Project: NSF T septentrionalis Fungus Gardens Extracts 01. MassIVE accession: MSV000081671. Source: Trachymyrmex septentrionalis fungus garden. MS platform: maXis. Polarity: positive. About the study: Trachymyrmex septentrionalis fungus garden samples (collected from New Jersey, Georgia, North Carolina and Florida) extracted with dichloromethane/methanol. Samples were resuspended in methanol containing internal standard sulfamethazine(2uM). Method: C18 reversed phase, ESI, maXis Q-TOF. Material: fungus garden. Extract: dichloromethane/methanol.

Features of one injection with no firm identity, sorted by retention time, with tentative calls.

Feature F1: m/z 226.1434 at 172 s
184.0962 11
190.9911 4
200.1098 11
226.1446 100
Likely formula C12H19NO3 ([M+H]+, ion C12H20NO3+).

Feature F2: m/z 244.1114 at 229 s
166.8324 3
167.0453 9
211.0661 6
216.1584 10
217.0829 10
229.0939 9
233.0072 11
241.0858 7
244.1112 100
Tentative composition C18H14N+. A better scan would help confirm this.

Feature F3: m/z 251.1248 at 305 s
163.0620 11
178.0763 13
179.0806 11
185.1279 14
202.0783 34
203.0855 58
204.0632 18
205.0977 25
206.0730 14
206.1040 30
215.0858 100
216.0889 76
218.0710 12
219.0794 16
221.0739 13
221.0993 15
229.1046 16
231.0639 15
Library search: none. Formula: undetermined. Losses from the precursor: H2O + NH3 to 216.0889, CH3NO to 206.1040.
